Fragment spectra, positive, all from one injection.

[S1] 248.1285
248.1285 999 precursor
86.0973 69 C5H12N+
203.1183 69
231.1132 69
187.1232 43
230.1189 41 C14H16NO2+ (H2O lost)
134.0813 39 C5H12NO3+
176.1071 33 C11H14NO+ (C3H4O2 lost)
231.1496 31
202.1231 24 C13H16NO+ (CH2O2 lost)
71.0499 22 C4H7O+
204.1018 22 C12H14NO2+ (C2H4O lost)
116.0709 19 C5H10NO2+
120.0809 19 C8H10N+
231.0761 19
158.0965 18 C11H12N+ (C3H6O3 lost)
188.0938 18
205.1345 17
-> Ion C14H18NO3+, likely [M+H]+ of C14H17NO3; structure open. Confidence 0.82. Retention time: 2.7 min.

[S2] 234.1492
234.1485 999 precursor
217.0977 61
187.0867 37
202.1075 32
142.0865 31 C7H12NO2+ (C7H8 lost)
100.0763 29 C5H10NO+
74.0609 24 C3H8NO+
136.1121 23 C9H14N+ (C5H6O2 lost)
111.0446 22 C6H7O2+
83.0499 21 C5H7O+
217.1327 19
85.0291 19 C4H5O2+
216.1382 19 C14H18NO+ (H2O lost)
191.1177 17
113.0602 17 C6H9O2+
124.0761 16 C7H10NO+
189.1038 15
86.0969 15 C5H12N+
-> The ion is C14H20NO2+. This scan alone may not settle the call. Confidence 0.97. Retention time: 2.7 min.

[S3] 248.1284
248.1287 999 precursor
231.1130 83
104.0534 44
116.0712 40 C5H10NO2+
230.1187 38 C14H16NO2+ (H2O lost)
203.1186 31
72.0817 29 C4H10N+
232.1331 25
56.0504 23 C3H6N+
202.1226 23 C13H16NO+ (CH2O2 lost)
176.0921 20
101.0604 20 C5H9O2+
84.0453 19 C4H6NO+
83.0498 19 C5H7O+
86.0974 18 C5H12N+
144.0658 18 C6H10NO3+
229.0985 18
188.1076 18 C12H14NO+ (C2H4O2 lost)
-> Tentative composition C14H18NO3+. Confidence 0.84. Retention time: 2.6 min.

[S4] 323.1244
323.1247 999 precursor
305.1138 343 C15H17N2O5+ (H2O lost)
305.1504 135
287.1032 128 C15H15N2O4+ (2 H2O lost)
261.1498 99
277.1190 97 C14H17N2O4+ (CH2O2 lost)
243.1411 91
259.1097 71 C14H15N2O3+ (CH2O2 + H2O lost)
71.0499 67 C4H7O+
70.0659 65 C4H8N+
263.1028 61 C13H15N2O4+ (C2H4O2 lost)
279.1356 60 C14H19N2O4+ (CO2 lost)
83.0499 60 C5H7O+
306.1031 57
261.1235 57 C14H17N2O3+ (CH2O3 lost)
58.0661 51 C3H8N+
99.0446 51 C5H7O2+
102.0554 49 C4H8NO2+
-> Tentative composition C15H19N2O6+. Confidence 0.88. Retention time: 2.7 min.
Candidates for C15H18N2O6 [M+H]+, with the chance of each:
- 0.19 Dietziamide B, CC=C1NC(=O)C(C(C2=C(O)C(=CC)NC2=O)C(O)CO)=C1O
- 0.81 other

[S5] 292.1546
292.1571 999 precursor
275.1044 63
99.0448 51 C5H7O2+
249.1229 43
102.0556 41 C4H8NO2+
275.1417 39
231.1142 39
85.0292 34 C4H5O2+
115.0393 31 C5H7O3+
274.1489 30
71.0500 30 C4H7O+
247.1428 26
110.0609 25 C6H8NO+
162.0770 24 C6H12NO4+
247.1091 24
83.0501 22 C5H7O+
274.1184 21
60.0455 20 C2H6NO+
-> Ion C16H22NO4+, likely [M+H]+ of C16H21NO4; structure open. This scan alone may not settle the call. Confidence 0.75. Retention time: 2.6 min.

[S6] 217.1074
155.0704 999 C8H11O3+ (C2H6O2 lost)
173.0811 751 C8H13O4+ (C2H4O lost)
111.0445 615 C6H7O2+
126.0553 600
217.1071 587 precursor
84.0452 382
138.0551 362
129.0549 336 C6H9O3+ (C4H8O2 lost)
83.0499 260 C5H7O+
158.0813 244
182.0814 207
140.0707 200
123.0808 190
101.0604 158 C5H9O2+
98.0607 157
55.0552 145 C4H7+
200.0917 139
127.0756 130 C7H11O2+ (C3H6O3 lost)
-> Tentative composition C10H17O5+. Confidence 0.57. Retention time: 2.5 min.

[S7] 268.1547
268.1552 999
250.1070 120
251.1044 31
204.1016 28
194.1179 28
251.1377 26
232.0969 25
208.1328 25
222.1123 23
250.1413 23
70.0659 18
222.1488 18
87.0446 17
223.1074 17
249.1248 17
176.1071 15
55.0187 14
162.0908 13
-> Tentative composition C14H22NO4+. This ion alone may not settle the call. Retention time: 2.6 min.

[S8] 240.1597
240.1594 999 precursor
195.1234 165
120.0812 134 C8H10N+
89.0604 119
133.0861 66
123.0807 57
222.1485 49 C13H20NO2+ (H2O lost)
84.0815 30 C5H10N+
222.1103 28
221.1292 24
223.1093 23
117.0552 23 C5H9O3+
110.0605 22 C6H8NO+
126.0917 22 C7H12NO+
180.1019 20 C10H14NO2+ (C3H8O lost)
222.0750 18
70.0659 18 C4H8N+
180.1383 18 C11H18NO+ (C2H4O2 lost)
-> Ion C13H22NO3+, likely [M+H]+ of C13H21NO3; structure open. Confidence 0.85. Retention time: 2.6 min.

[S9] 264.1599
264.1599 999 precursor
247.1084 99
246.1117 40
219.1137 33
218.1176 28 C13H16NO2+ (C2H6O lost)
220.1328 28 C13H18NO2+ (C2H4O lost)
204.1024 24 C12H14NO2+ (C3H8O lost)
87.0447 22 C4H7O2+
126.0552 19 C6H8NO2+
247.1419 18
246.1503 17 C15H20NO2+ (H2O lost)
120.0811 16 C8H10N+
84.0452 16 C4H6NO+
122.0716 16
178.0864 16 C10H12NO2+ (C5H10O lost)
174.0916 15 C11H12NO+ (C4H10O2 lost)
190.0872 15 C11H12NO2+ (C4H10O lost)
229.0973 13
-> Tentative composition C15H22NO3+. Confidence 0.67. Retention time: 2.7 min.

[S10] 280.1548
280.1554 999 precursor
120.0811 113 C8H10N+
263.1023 90
263.1398 46
262.1061 44
149.0237 43 C8H5O3+
162.0913 43 C10H12NO+
70.0661 37 C4H8N+
152.0710 24 C8H10NO2+
262.1467 23
234.1103 22
261.1237 22
98.0608 21 C5H8NO+
118.0502 21 C4H8NO3+
84.0452 21 C4H6NO+
219.1139 20
235.1089 20
74.0608 19 C3H8NO+
-> Tentative composition C15H22NO4+. Confidence 0.81. Retention time: 2.4 min.

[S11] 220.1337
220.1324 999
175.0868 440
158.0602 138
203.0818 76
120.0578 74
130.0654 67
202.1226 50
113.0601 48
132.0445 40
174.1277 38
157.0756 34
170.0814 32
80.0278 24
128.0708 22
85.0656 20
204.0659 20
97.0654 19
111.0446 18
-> Mass differences fit H2O to 202.1226. Fragments with one fitting formula: 174.1277 C12H16N+, 130.0654 C9H8N+. Retention time: 2.6 min.

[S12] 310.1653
310.1648 999 precursor
293.1139 120
136.0757 70 C8H10NO+
265.1187 57
293.1521 52
292.1208 47
123.0807 47
247.1095 44
70.0660 43 C4H8N+
291.1347 43
124.1127 35 C8H14N+
292.1621 32
124.0761 29 C7H10NO+
275.1024 28
249.1244 27
86.0973 25 C5H12N+
110.0604 25 C6H8NO+
84.0450 25 C4H6NO+
-> Tentative composition C16H24NO5+. This ion alone may not settle the call. Confidence 0.83. Retention time: 2.7 min.

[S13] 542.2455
174.1127 999 C8H16NO3+
160.0970 670 C7H14NO3+
98.0607 616 C5H8NO+
142.0865 444 C7H12NO2+
116.0711 280 C5H10NO2+
74.0609 246 C3H8NO+
83.0499 242 C5H7O+
110.0606 225 C6H8NO+
58.0661 192 C3H8N+
118.0867 190 C5H12NO2+
138.0552 186 C7H8NO2+
126.0555 183 C6H8NO2+
85.0292 174 C4H5O2+
84.0451 170 C4H6NO+
111.0447 169 C6H7O2+
124.0759 162 C7H10NO+
84.0815 155 C5H10N+
70.0660 142 C4H8N+
-> Ion C22H40NO14+, likely [M+H]+ of C22H39NO14; structure open. This scan alone may not settle the call. Confidence 0.87. Retention time: 2.7 min.

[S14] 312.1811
312.1807 999 precursor
295.1296 50
294.1710 49 C16H24NO4+ (H2O lost)
136.0759 39 C8H10NO+
70.0660 37 C4H8N+
266.1230 36
267.1344 33
112.0760 32 C6H10NO+
84.0815 31 C5H10N+
294.1367 31
293.1551 30
294.0976 29
293.1140 29
249.1231 26
124.0760 26 C7H10NO+
295.0926 25
110.0969 24 C7H12N+
206.0816 24
-> Tentative composition C16H26NO5+. This ion alone may not settle the call. Confidence 0.90. Retention time: 2.7 min.

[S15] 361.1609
361.1626 999 precursor
86.0972 249 C5H12N+
269.1133 196 C12H17N2O5+ (C3H8O3 lost)
72.0816 163 C4H10N+
328.1269 93 C14H20N2O7+•
70.0661 83 C4H8N+
84.0452 79 C4H6NO+
84.0815 77 C5H10N+
116.0713 75 C5H10NO2+
110.0605 72 C6H8NO+
346.1370 71 C14H22N2O8+•
185.1651 70 C10H21N2O+
126.0555 64 C6H8NO2+
74.0609 63 C3H8NO+
129.1028 62 C6H13N2O+
98.0608 59 C5H8NO+
86.0609 56 C4H8NO+
296.1018 55 C13H16N2O6+•
-> Tentative composition C15H25N2O8+. This scan alone may not settle the call. Confidence 0.76. Retention time: 2.6 min.

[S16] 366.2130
174.1129 999 C8H16NO3+
88.0765 429 C4H10NO+
100.0763 299 C5H10NO+
112.0763 220 C6H10NO+
349.1397 208
188.1286 198 C9H18NO3+
349.1031 191
74.0610 191 C3H8NO+
138.0552 180 C7H8NO2+
132.1021 170 C6H14NO2+
98.0608 170 C5H8NO+
116.0712 167 C5H10NO2+
126.0553 163 C6H8NO2+
156.1020 137 C8H14NO2+
99.0446 130 C5H7O2+
104.1076 127 C5H14NO+
334.1869 121 C15H28NO7+ (CH4O lost)
58.0662 119 C3H8N+
-> [M+H]+ of C16H31NO8; a weak lead is COC1C(C)OC(OC2C(C)OC(O)C(O)C2N(C)C)C(OC)C1O or something close to it. Confidence 0.50. Retention time: 2.7 min.

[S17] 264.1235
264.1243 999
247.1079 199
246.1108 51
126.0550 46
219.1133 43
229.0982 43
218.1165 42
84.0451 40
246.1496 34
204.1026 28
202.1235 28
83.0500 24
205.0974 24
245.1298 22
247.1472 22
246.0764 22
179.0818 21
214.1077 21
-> Ion C14H18NO4+, likely [M+H]+ of C14H17NO4; structure open. Retention time: 2.6 min.

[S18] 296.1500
296.1500 999 precursor
279.1347 107
277.1185 98
279.0989 96
88.0401 86 C3H6NO2+
236.1295 82 C13H18NO3+ (C2H4O2 lost)
111.0446 80 C6H7O2+
278.1042 75
251.1045 61
136.0760 58 C8H10NO+
261.1235 58
136.0620 54
178.0863 53 C10H12NO2+
194.1028 50 C7H16NO5+
278.1419 50
124.0760 45 C7H10NO+
201.0657 43
278.1766 42
-> Tentative composition C15H22NO5+. This scan alone may not settle the call. Confidence 0.76. Retention time: 2.7 min.

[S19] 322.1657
322.1661 999 precursor
305.1140 143
304.0740 72
70.0660 65 C4H8N+
84.0452 62 C4H6NO+
261.1497 60 C16H21O3+ (CH3NO2 lost)
277.1184 54
261.1237 45
111.0447 42 C6H7O2+
303.1349 41
305.1510 40
83.0498 39 C5H7O+
290.1603 38
110.0606 38 C6H8NO+
166.1228 37 C10H16NO+
304.1278 36
168.0661 35 C8H10NO3+
72.0816 35 C4H10N+
-> Ion C17H24NO5+, likely [M+H]+ of C17H23NO5; structure open. This scan alone may not settle the call. Confidence 0.73. Retention time: 2.6 min.

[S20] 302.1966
302.1959 999 precursor
202.1075 856 C9H16NO4+
162.0763 278 C6H12NO4+
86.0972 191 C5H12N+
145.0497 191 C6H9O4+
203.0819 90
72.0817 82 C4H10N+
85.0656 80 C5H9O+
185.1649 75
84.0816 66 C5H10N+
203.1101 60
70.0660 52 C4H8N+
123.1172 50 C9H15+
84.0453 42 C4H6NO+
60.0454 41 C2H6NO+
111.0445 40 C6H7O2+
83.0500 40 C5H7O+
102.0554 39 C4H8NO2+
-> Tentative composition C15H28NO5+. Confidence 0.61. Retention time: 2.6 min.
Candidates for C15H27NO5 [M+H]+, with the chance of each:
- 0.20 CC1(C)CC(O)CC(C)(C)N1CCOC(=O)CCC(=O)O
- 0.09 CC1(C)CC(O)CC(C)(C)N1C(CCCC(=O)O)C(=O)O (in silico)
- 0.04 CC1(C)CC(O)CC(C)(C)N1CCOC(=O)CCOC=O
- 0.67 other

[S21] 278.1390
278.1402 999 precursor
231.1131 117
259.1082 107
261.1243 99
116.0711 81 C5H10NO2+
176.0922 59 C7H14NO4+
126.0917 55 C7H12NO+
136.0758 51 C8H10NO+
84.0452 50 C4H6NO+
149.0233 47 C8H5O3+
233.1286 45
74.0610 40 C3H8NO+
144.0658 40 C6H10NO3+
70.0659 32 C4H8N+
261.0882 31
260.1327 30
232.1153 29
179.0817 25
-> Tentative composition C15H20NO4+. Confidence 0.73. Retention time: 2.6 min.

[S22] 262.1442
262.1446 999 precursor
245.0926 39
245.1296 39
244.1350 28 C15H18NO2+ (H2O lost)
86.0973 27 C5H12N+
111.0442 26 C6H7O2+
217.1342 21
216.1014 20
218.1184 19 C13H16NO2+ (C2H4O lost)
102.0554 18 C4H8NO2+
83.0497 18 C5H7O+
219.1134 16
217.0989 16
202.1239 16 C13H16NO+ (C2H4O2 lost)
216.1390 15 C14H18NO+ (CH2O2 lost)
110.0606 15 C6H8NO+
244.0979 14
125.0600 14 C7H9O2+
-> Tentative composition C15H20NO3+. Confidence 0.83. Retention time: 2.7 min.

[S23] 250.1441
250.1443 999 precursor
233.0927 99
123.0808 63
232.1335 55 C14H18NO2+ (H2O lost)
231.1129 55
187.1235 54
232.0966 49
101.0604 48 C5H9O2+
233.1281 42
146.0601 33 C9H8NO+
161.1077 32
158.0816 31 C7H12NO3+ (C7H8 lost)
190.1226 30 C12H16NO+ (C2H4O2 lost)
204.1021 29 C12H14NO2+ (C2H6O lost)
189.1033 28
126.0556 27 C6H8NO2+
206.1177 26 C12H16NO2+ (C2H4O lost)
124.0761 24 C7H10NO+
-> Tentative composition C14H20NO3+. Confidence 0.88. Retention time: 2.6 min.

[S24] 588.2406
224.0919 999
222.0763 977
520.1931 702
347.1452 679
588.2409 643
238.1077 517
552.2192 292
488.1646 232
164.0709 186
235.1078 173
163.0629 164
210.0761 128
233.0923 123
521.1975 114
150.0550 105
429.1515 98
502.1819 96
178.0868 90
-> Mass differences fit 2 H2O to 552.2192. Ranked ion formulas (unconfirmed): C25H38N3O13+, score 0.19. Retention time: 2.7 min.

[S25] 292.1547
292.1556 999 precursor
274.1454 99 C16H20NO3+ (H2O lost)
275.1032 97
275.1399 47
247.1450 34
273.1242 29
249.1236 28
247.1086 28
231.1140 25
96.0814 24 C6H10N+
111.0447 23 C6H7O2+
88.0764 21 C4H10NO+
71.0500 21 C4H7O+
257.0928 20
85.0291 19 C4H5O2+
206.1041 19
205.0979 19
70.0660 18 C4H8N+
-> Tentative composition C16H22NO4+. Confidence 0.88. Retention time: 2.7 min.

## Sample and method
Source given for the study: environmental samples
Preparation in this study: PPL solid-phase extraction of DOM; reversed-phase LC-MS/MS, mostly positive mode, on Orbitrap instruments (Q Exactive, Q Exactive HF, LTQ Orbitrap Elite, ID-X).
Extract: PPL solid-phase extraction
Material: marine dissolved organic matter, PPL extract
Method: laboratory 12
Study: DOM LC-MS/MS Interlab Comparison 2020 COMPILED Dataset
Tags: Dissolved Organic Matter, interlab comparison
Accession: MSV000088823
